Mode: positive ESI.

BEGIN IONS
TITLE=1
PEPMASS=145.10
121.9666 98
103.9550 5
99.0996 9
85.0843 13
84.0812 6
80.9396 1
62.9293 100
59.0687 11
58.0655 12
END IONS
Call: Unknown. RT = 9.8 min

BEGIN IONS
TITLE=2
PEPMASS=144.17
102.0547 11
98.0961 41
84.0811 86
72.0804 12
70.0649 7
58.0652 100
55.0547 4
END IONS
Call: Unknown. RT = 10.3 min

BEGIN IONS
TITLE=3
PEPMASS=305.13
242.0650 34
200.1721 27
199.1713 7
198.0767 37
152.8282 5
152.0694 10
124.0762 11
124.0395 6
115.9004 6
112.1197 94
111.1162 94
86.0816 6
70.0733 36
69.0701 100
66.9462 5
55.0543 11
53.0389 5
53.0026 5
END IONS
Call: Fragments with one fitting formula: 69.0701 C5H9+, 55.0543 C4H7+. RT = 11.4 min

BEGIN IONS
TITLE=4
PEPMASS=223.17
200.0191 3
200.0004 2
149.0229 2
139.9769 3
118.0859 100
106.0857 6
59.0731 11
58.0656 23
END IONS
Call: Fragments with one fitting formula: 58.0656 C3H8N+. RT = 9.9 min

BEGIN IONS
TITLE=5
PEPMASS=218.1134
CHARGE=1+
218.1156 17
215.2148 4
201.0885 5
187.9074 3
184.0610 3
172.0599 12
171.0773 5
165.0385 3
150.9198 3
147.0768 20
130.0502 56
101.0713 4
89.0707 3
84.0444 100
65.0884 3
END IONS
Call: Fragments with one fitting formula: 147.0768 C5H11N2O3+, 130.0502 C5H8NO3+, 84.0444 C4H6NO+. Possible markers: 84.0444 (glutamate or glutamine fragment). RT = 12.7 min

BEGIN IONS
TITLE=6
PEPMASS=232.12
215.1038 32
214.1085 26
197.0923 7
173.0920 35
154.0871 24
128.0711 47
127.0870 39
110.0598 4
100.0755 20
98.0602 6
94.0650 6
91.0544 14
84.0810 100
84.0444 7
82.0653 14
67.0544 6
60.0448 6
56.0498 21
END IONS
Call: Fragments with one fitting formula: 128.0711 C6H10NO2+, 127.0870 C6H11N2O+, 100.0755 C5H10NO+, 98.0602 C5H8NO+, 94.0650 C6H8N+, 84.0810 C5H10N+, 84.0444 C4H6NO+, 82.0653 C5H8N+, 67.0544 C5H7+, 60.0448 C2H6NO+, 56.0498 C3H6N+. Possible markers: 84.0810 (lysine or pipecolate immonium). RT = 9.4 min

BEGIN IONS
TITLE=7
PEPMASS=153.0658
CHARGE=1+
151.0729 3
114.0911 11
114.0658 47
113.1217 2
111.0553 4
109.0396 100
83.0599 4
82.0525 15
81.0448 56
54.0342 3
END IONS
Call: Fragments with one fitting formula: 109.0396 C5H5N2O+, 81.0448 C4H5N2+. RT = 10.0 min

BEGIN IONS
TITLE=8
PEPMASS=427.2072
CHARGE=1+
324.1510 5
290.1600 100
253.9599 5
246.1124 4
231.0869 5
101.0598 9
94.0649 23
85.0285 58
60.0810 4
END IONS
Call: Fragments with one fitting formula: 101.0598 C5H9O2+, 94.0649 C6H8N+, 85.0285 C4H5O2+. Possible markers: 85.0285 (the acylcarnitine marker). RT = 10.2 min

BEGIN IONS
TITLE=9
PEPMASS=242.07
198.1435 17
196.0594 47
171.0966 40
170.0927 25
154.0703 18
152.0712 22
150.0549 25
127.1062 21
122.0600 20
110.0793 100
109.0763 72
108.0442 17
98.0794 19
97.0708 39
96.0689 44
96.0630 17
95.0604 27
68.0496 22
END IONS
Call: Fragments with one fitting formula: 122.0600 C7H8NO+, 109.0763 C6H9N2+, 108.0442 C6H6NO+, 95.0604 C5H7N2+, 68.0496 C4H6N+. RT = 11.4 min

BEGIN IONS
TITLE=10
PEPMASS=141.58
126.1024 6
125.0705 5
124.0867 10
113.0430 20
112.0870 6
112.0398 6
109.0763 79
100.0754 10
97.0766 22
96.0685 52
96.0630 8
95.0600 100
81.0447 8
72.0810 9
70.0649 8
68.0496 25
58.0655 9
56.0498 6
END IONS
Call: No confident match or formula. RT = 11.5 min

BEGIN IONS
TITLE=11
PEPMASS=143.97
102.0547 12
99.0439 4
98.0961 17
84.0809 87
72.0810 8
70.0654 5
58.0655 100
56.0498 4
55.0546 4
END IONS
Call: No confident match or formula. RT = 9.5 min

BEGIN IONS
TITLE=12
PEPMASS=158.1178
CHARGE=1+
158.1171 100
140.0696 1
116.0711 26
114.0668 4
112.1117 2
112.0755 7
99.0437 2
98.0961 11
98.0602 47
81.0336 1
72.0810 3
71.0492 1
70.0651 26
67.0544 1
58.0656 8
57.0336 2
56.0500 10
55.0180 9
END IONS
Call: Fragments with one fitting formula: 116.0711 C5H10NO2+, 112.0755 C6H10NO+, 98.0961 C6H12N+, 98.0602 C5H8NO+, 72.0810 C4H10N+, 70.0651 C4H8N+, 58.0656 C3H8N+, 55.0180 C3H3O+. Possible markers: 70.0651 (proline immonium). RT = 9.1 min

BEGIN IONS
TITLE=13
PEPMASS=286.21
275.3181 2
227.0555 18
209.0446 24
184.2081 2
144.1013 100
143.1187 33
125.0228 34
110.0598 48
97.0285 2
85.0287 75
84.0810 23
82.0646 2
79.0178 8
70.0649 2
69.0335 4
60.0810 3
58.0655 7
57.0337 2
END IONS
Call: Fragments with one fitting formula: 85.0287 C4H5O2+, 84.0810 C5H10N+, 79.0178 C5H3O+, 58.0655 C3H8N+. Possible markers: 85.0287 (the acylcarnitine marker), 84.0810 (lysine or pipecolate immonium). RT = 9.3 min

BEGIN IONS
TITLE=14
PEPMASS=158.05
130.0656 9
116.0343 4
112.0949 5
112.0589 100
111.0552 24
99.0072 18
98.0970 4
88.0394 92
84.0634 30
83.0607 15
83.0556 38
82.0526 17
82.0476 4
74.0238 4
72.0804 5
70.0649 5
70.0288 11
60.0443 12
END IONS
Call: Fragments with one fitting formula: 111.0552 C5H7N2O+, 83.0607 C4H7N2+. RT = 10.3 min

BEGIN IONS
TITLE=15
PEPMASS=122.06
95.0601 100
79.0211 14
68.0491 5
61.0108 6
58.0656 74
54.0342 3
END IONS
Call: Fragments with one fitting formula: 68.0491 C4H6N+, 58.0656 C3H8N+. RT = 11.3 min

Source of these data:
Organism: Homo sapiens
Mass spectrometer: Q Exactive
Preparation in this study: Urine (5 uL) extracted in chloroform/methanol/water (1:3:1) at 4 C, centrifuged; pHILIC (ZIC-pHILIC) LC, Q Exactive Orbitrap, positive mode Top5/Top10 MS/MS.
Method: pHILIC, Q Exactive, positive mode MS/MS
Material: urine
Smoking: NonSmoker
Extract: chloroform/methanol/water (1:3:1)
Clinical group: resistant hypertension patients
Title: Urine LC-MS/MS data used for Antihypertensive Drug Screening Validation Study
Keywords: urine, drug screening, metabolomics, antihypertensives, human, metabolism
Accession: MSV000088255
